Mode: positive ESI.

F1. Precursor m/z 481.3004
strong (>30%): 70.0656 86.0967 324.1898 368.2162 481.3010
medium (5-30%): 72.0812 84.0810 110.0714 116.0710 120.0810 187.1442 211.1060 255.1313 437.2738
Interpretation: Likely formula C22H42N4O6 ([M+Na]+, ion C22H42N4NaO6+). This ion alone may not settle the call. Confidence 0.87. It comes off at 2.7 min.
Fragment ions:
  481.3010 C22H42N4NaO6+ (precursor)
  368.2162 C16H31N3NaO5+
  324.1898 C14H27N3NaO4+
  211.1060 C8H16N2NaO3+
  187.1442 C9H19N2O2+
  116.0710 C5H10NO2+
  110.0714 C5H8N3+
  86.0967 C5H12N+
  84.0810 C5H10N+
  72.0812 C4H10N+
  70.0656 C4H8N+

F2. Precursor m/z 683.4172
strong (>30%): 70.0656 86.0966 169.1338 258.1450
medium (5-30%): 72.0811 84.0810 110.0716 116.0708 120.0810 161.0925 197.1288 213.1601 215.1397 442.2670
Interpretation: Small ions: 116.0708 C5H10NO2+, 86.0966 C5H12N+, 84.0810 C5H10N+, 72.0811 C4H10N+, 70.0656 C4H8N+. Often a marker: 86.0966 (leucine or isoleucine immonium), 84.0810 (lysine or pipecolate immonium), 70.0656 (proline immonium); isomers are possible. It comes off at 2.7 min.

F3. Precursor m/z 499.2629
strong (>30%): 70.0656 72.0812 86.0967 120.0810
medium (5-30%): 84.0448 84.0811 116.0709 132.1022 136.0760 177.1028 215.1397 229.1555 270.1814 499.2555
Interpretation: Tentative formulas, best first: C28H39N2O4S+, score 0.19. Small ions: 136.0760 C8H10NO+, 116.0709 C5H10NO2+, 86.0967 C5H12N+, 84.0811 C5H10N+, 84.0448 C4H6NO+, 72.0812 C4H10N+, 70.0656 C4H8N+. Often a marker: 136.0760 (tyrosine immonium), 86.0967 (leucine or isoleucine immonium), 84.0811 (lysine or pipecolate immonium); isomers are possible. It comes off at 2.7 min.

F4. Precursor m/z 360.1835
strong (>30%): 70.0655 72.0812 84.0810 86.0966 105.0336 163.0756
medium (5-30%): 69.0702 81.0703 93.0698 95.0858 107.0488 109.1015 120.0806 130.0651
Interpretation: Tentative formulas, best first: C17H30NO5S+, score 0.57. Assuming C17H30NO5S+: assigned ions: 163.0756 C10H11O2+, 130.0651 C9H8N+, 109.1015 C8H13+, 107.0488 C7H7O+, 105.0336 C7H5O+, 95.0858 C7H11+, 93.0698 C7H9+, 86.0966 C5H12N+, 84.0810 C5H10N+, 81.0703 C6H9+, 72.0812 C4H10N+, 70.0655 C4H8N+, 69.0702 C5H9+. It comes off at 2.9 min.

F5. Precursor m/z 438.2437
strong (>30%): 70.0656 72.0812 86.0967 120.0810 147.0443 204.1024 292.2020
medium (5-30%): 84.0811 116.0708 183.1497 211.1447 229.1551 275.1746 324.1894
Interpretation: Small ions: 116.0708 C5H10NO2+, 86.0967 C5H12N+, 84.0811 C5H10N+, 72.0812 C4H10N+, 70.0656 C4H8N+. Often a marker: 86.0967 (leucine or isoleucine immonium), 84.0811 (lysine or pipecolate immonium), 70.0656 (proline immonium); isomers are possible. It comes off at 2.5 min.

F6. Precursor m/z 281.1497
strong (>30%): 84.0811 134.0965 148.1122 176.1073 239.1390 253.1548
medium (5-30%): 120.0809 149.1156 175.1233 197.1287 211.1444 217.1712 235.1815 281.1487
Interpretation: Likely formula C14H20N2O4 ([M+H]+, ion C14H21N2O4+). Confidence 0.80. It comes off at 2.9 min.
Chance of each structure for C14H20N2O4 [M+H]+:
  0.17 CC(=O)NC(CCCCn1c(C)ccc1C=O)C(=O)O (in silico)
  0.83 something else
Fragment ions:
  281.1487 C14H21N2O4+ (precursor)
  253.1548 C13H21N2O3+ (CO lost)
  239.1390 C12H19N2O3+ (C2H2O lost)
  211.1444 C11H19N2O2+ (C3H2O2 lost)
  197.1287 C10H17N2O2+ (C4H4O2 lost)
  176.1073 C11H14NO+
  175.1233 C11H15N2+
  148.1122 C10H14N+
  134.0965 C9H12N+
  84.0811 C5H10N+

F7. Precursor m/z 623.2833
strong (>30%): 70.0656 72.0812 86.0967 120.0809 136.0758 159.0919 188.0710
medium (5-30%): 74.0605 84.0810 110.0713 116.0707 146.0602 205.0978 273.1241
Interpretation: Ion formula probably C31H39N6O8+. A better scan would help confirm this. Confidence 0.75. It comes off at 2.7 min.
Fragment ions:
  273.1241 C15H17N2O3+
  205.0978 C11H13N2O2+
  188.0710 C11H10NO2+
  159.0919 C10H11N2+
  146.0602 C9H8NO+
  136.0758 C8H10NO+
  116.0707 C5H10NO2+
  110.0713 C5H8N3+
  86.0967 C5H12N+
  84.0810 C5H10N+
  74.0605 C3H8NO+
  72.0812 C4H10N+
  70.0656 C4H8N+

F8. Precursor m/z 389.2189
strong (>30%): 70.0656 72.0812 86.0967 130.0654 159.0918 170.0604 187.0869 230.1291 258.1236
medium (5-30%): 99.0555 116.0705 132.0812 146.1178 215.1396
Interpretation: [M+H]+ of C20H28N4O4; a weak lead is CCC(C)C(NC(=O)C(C)NC(=O)C(N)Cc1c[nH]c2ccccc12)C(=O)O or something close to it. Confidence 0.52. It comes off at 2.7 min.
Chance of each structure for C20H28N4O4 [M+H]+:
  0.40 CCC(C)C(NC(=O)C(C)NC(=O)C(N)Cc1c[nH]c2ccccc12)C(=O)O
  0.06 CC(C)CC(NC(=O)C(C)NC(=O)C(N)Cc1c[nH]c2ccccc12)C(=O)O
  0.54 something else
Fragment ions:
  258.1236 C14H16N3O2+
  230.1291 C13H16N3O+
  215.1396 C10H19N2O3+
  187.0869 C11H11N2O+
  170.0604 C11H8NO+
  159.0918 C10H11N2+
  146.1178 C7H16NO2+
  132.0812 C9H10N+
  130.0654 C9H8N+
  116.0705 C5H10NO2+
  99.0555 C4H7N2O+
  86.0967 C5H12N+
  72.0812 C4H10N+
  70.0656 C4H8N+

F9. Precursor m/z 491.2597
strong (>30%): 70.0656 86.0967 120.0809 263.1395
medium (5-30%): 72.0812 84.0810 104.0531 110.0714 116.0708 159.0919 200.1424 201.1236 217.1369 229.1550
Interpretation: Small ions: 159.0919 C10H11N2+, 116.0708 C5H10NO2+, 86.0967 C5H12N+, 84.0810 C5H10N+, 72.0812 C4H10N+, 70.0656 C4H8N+. Often a marker: 159.0919 (tryptophan immonium), 86.0967 (leucine or isoleucine immonium), 70.0656 (proline immonium); isomers are possible. It comes off at 2.7 min.

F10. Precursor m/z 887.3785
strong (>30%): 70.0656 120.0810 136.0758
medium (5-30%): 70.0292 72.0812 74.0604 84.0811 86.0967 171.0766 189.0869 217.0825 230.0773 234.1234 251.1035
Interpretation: Small ions: 171.0766 C7H11N2O3+, 86.0967 C5H12N+, 84.0811 C5H10N+, 74.0604 C3H8NO+, 72.0812 C4H10N+, 70.0656 C4H8N+, 70.0292 C3H4NO+. Often a marker: 86.0967 (leucine or isoleucine immonium), 70.0656 (proline immonium); isomers are possible. It comes off at 2.8 min.

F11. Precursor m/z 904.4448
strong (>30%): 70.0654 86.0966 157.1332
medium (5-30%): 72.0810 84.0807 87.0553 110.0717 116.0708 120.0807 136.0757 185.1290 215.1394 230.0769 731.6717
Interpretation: Small ions: 116.0708 C5H10NO2+, 87.0553 C3H7N2O+, 86.0966 C5H12N+, 84.0807 C5H10N+, 72.0810 C4H10N+, 70.0654 C4H8N+. Often a marker: 86.0966 (leucine or isoleucine immonium), 70.0654 (proline immonium); isomers are possible. It comes off at 2.9 min.

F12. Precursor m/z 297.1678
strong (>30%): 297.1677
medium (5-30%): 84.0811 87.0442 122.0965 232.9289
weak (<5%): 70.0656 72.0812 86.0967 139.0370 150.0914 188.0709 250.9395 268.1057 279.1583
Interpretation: Losses from the precursor: H2O to 279.1583. Small ions: 122.0965 C8H12N+, 87.0442 C4H7O2+, 86.0967 C5H12N+, 84.0811 C5H10N+, 72.0812 C4H10N+, 70.0656 C4H8N+. Often a marker: 86.0967 (leucine or isoleucine immonium), 84.0811 (lysine or pipecolate immonium), 70.0656 (proline immonium); isomers are possible. It comes off at 2.9 min.

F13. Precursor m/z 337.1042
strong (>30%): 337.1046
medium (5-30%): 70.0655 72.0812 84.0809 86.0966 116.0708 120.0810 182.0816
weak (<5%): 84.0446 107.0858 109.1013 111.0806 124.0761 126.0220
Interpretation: Tentative formulas, best first: C15H17N2O7+, score 0.21. Small ions: 124.0761 C7H10NO+, 116.0708 C5H10NO2+, 109.1013 C8H13+, 107.0858 C8H11+, 86.0966 C5H12N+, 84.0809 C5H10N+, 84.0446 C4H6NO+, 72.0812 C4H10N+, 70.0655 C4H8N+. Often a marker: 86.0966 (leucine or isoleucine immonium), 84.0809 (lysine or pipecolate immonium), 70.0655 (proline immonium); isomers are possible. It comes off at 2.9 min.

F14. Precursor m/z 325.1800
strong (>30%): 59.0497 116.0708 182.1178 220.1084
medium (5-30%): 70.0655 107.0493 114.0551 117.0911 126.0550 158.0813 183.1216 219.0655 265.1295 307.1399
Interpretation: Small ions: 116.0708 C5H10NO2+, 114.0551 C5H8NO2+, 70.0655 C4H8N+, 59.0497 C3H7O+. Often a marker: 70.0655 (proline immonium); isomers are possible. It comes off at 2.9 min.

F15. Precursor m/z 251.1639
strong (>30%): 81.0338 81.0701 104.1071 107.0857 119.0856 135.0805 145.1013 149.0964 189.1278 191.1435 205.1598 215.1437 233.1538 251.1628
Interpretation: Losses from the precursor: H2O to 233.1538, 2 H2O to 215.1437, CH2O2 to 205.1598, C2H4O2 to 191.1435. Small ions: 145.1013 C11H13+, 119.0856 C9H11+, 107.0857 C8H11+, 104.1071 C5H14NO+, 81.0701 C6H9+, 81.0338 C5H5O+. Often a marker: 104.1071 (choline); isomers are possible. It comes off at 2.9 min.

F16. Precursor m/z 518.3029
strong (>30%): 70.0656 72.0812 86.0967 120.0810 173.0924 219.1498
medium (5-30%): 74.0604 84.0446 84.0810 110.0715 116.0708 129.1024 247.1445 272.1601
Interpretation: Small ions: 116.0708 C5H10NO2+, 86.0967 C5H12N+, 84.0810 C5H10N+, 84.0446 C4H6NO+, 74.0604 C3H8NO+, 72.0812 C4H10N+, 70.0656 C4H8N+. Often a marker: 86.0967 (leucine or isoleucine immonium), 84.0810 (lysine or pipecolate immonium), 70.0656 (proline immonium); isomers are possible. It comes off at 2.4 min.

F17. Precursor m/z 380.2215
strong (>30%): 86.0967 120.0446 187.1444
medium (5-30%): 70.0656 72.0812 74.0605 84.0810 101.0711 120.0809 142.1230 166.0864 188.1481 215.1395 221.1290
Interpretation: [M+H]+ of C19H29N3O5; a weak lead is Thr-Ile-Phe, CCC(C)C(NC(=O)C(N)C(C)O)C(=O)NC(Cc1ccccc1)C(=O)O or something close to it. Confidence 0.52. It comes off at 2.4 min.
Fragment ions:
  221.1290 C12H17N2O2+
  215.1395 C10H19N2O3+
  187.1444 C9H19N2O2+
  166.0864 C9H12NO2+
  142.1230 C8H16NO+
  120.0446 C7H6NO+
  101.0711 C4H9N2O+
  86.0967 C5H12N+
  84.0810 C5H10N+
  74.0605 C3H8NO+
  72.0812 C4H10N+
  70.0656 C4H8N+

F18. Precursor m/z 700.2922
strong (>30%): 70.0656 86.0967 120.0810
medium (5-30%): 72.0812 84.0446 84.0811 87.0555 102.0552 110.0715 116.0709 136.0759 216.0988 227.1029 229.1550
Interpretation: Tentative formulas, best first: C31H46N3O15+, score 0.09. Small ions: 116.0709 C5H10NO2+, 102.0552 C4H8NO2+, 87.0555 C3H7N2O+, 86.0967 C5H12N+, 84.0811 C5H10N+, 84.0446 C4H6NO+, 72.0812 C4H10N+, 70.0656 C4H8N+. Often a marker: 86.0967 (leucine or isoleucine immonium), 70.0656 (proline immonium); isomers are possible. It comes off at 2.6 min.

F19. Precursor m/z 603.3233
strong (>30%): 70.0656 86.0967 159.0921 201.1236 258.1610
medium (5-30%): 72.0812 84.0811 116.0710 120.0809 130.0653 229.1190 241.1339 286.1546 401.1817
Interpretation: Small ions: 159.0921 C10H11N2+, 130.0653 C9H8N+, 116.0710 C5H10NO2+, 86.0967 C5H12N+, 84.0811 C5H10N+, 72.0812 C4H10N+, 70.0656 C4H8N+. Often a marker: 159.0921 (tryptophan immonium), 86.0967 (leucine or isoleucine immonium), 70.0656 (proline immonium); isomers are possible. It comes off at 2.6 min.

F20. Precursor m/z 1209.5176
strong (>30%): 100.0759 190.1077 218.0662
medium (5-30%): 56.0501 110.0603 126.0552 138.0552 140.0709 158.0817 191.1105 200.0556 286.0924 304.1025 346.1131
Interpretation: Small ions: 158.0817 C7H12NO3+, 56.0501 C3H6N+. It comes off at 2.4 min.

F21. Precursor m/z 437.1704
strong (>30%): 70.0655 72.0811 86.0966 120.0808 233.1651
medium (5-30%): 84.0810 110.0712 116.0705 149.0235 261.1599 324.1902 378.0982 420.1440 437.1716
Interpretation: Tentative formulas, best first: C24H25N2O6+, score 0.61; C16H29N4O8S+, score 0.36. The first would be C24H24N2O6 as [M+H]+. Assuming C24H25N2O6+: assigned ions: 420.1440 C24H22NO6+, 378.0982 C21H16NO6+, 149.0235 C8H5O3+, 116.0705 C5H10NO2+, 86.0966 C5H12N+, 84.0810 C5H10N+, 72.0811 C4H10N+, 70.0655 C4H8N+. Losses from the precursor: NH3 to 420.1440, C3H9N to 378.0982. It comes off at 2.9 min.

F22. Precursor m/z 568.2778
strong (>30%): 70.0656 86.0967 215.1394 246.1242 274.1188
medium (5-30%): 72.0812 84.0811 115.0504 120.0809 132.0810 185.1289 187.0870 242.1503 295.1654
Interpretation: Ion formula probably C29H38N5O7+. Confidence 0.68. It comes off at 2.7 min.
Fragment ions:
  295.1654 C15H23N2O4+
  274.1188 C14H16N3O3+
  246.1242 C13H16N3O2+
  242.1503 C11H20N3O3+
  215.1394 C10H19N2O3+
  187.0870 C11H11N2O+
  185.1289 C9H17N2O2+
  132.0810 C9H10N+
  115.0504 C4H7N2O2+
  86.0967 C5H12N+
  84.0811 C5H10N+
  72.0812 C4H10N+
  70.0656 C4H8N+

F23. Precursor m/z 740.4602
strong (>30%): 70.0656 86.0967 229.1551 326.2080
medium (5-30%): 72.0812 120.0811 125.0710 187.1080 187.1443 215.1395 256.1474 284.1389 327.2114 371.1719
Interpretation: Small ions: 86.0967 C5H12N+, 72.0812 C4H10N+, 70.0656 C4H8N+. Often a marker: 86.0967 (leucine or isoleucine immonium), 70.0656 (proline immonium); isomers are possible. It comes off at 2.7 min.

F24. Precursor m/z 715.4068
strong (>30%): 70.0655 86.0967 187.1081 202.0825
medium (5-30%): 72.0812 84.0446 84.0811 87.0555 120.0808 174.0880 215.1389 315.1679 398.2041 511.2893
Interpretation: Small ions: 87.0555 C3H7N2O+, 86.0967 C5H12N+, 84.0811 C5H10N+, 84.0446 C4H6NO+, 72.0812 C4H10N+, 70.0655 C4H8N+. Often a marker: 84.0811 (lysine or pipecolate immonium), 70.0655 (proline immonium); isomers are possible. It comes off at 2.4 min.

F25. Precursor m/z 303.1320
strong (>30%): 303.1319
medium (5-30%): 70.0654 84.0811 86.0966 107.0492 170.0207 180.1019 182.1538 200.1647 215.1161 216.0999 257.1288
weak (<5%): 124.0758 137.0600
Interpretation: Small ions: 86.0966 C5H12N+, 84.0811 C5H10N+, 70.0654 C4H8N+. Often a marker: 86.0966 (leucine or isoleucine immonium), 84.0811 (lysine or pipecolate immonium), 70.0654 (proline immonium); isomers are possible. It comes off at 2.9 min.

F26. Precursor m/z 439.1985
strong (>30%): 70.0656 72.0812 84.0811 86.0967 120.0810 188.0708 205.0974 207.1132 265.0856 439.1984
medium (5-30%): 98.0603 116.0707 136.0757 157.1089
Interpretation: [M+H]+ of C23H26N4O5; a weak lead is NC(Cc1ccccc1)C(=O)NC(CO)C(=O)NC(Cc1c[nH]c2ccccc12)C(=O)O or something close to it. Confidence 0.52. It comes off at 2.7 min.
Chance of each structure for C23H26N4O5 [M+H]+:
  0.11 NC(CO)C(=O)NC(Cc1ccccc1)C(=O)NC(Cc1c[nH]c2ccccc12)C(=O)O
  0.11 NC(Cc1ccccc1)C(=O)NC(CO)C(=O)NC(Cc1c[nH]c2ccccc12)C(=O)O
  0.78 something else
Fragment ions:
  439.1984 C23H27N4O5+ (precursor)
  265.0856 C17H13O3+
  207.1132 C11H15N2O2+
  205.0974 C11H13N2O2+
  188.0708 C11H10NO2+
  157.1089 C6H13N4O+
  136.0757 C8H10NO+
  116.0707 C5H10NO2+
  98.0603 C5H8NO+
  86.0967 C5H12N+
  84.0811 C5H10N+
  72.0812 C4H10N+
  70.0656 C4H8N+

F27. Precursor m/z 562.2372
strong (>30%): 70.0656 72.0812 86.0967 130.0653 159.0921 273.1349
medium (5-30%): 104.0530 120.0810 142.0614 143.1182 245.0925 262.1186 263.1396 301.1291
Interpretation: Small ions: 159.0921 C10H11N2+, 130.0653 C9H8N+, 86.0967 C5H12N+, 72.0812 C4H10N+, 70.0656 C4H8N+. Often a marker: 159.0921 (tryptophan immonium), 130.0653 (indole methylene), 86.0967 (leucine or isoleucine immonium); isomers are possible. It comes off at 2.7 min.

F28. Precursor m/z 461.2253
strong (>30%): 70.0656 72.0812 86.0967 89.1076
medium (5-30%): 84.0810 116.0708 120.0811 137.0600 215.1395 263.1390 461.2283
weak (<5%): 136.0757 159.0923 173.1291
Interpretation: Small ions: 116.0708 C5H10NO2+, 89.1076 C4H13N2+, 86.0967 C5H12N+, 84.0810 C5H10N+, 72.0812 C4H10N+, 70.0656 C4H8N+. Often a marker: 86.0967 (leucine or isoleucine immonium), 70.0656 (proline immonium); isomers are possible. It comes off at 2.5 min.

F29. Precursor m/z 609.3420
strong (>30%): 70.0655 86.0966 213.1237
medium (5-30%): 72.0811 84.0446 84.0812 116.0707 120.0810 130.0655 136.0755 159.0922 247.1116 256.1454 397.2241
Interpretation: Small ions: 159.0922 C10H11N2+, 130.0655 C9H8N+, 116.0707 C5H10NO2+, 86.0966 C5H12N+, 84.0812 C5H10N+, 84.0446 C4H6NO+, 72.0811 C4H10N+, 70.0655 C4H8N+. Often a marker: 159.0922 (tryptophan immonium), 130.0655 (indole methylene), 86.0966 (leucine or isoleucine immonium); isomers are possible. It comes off at 2.9 min.

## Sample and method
Organism or sample type: Mus musculus
Acquired on: QExactive
Strain: DBA/2J
Material: feces
Time: 1 week
Dataset: Mouse Paroxetine administration
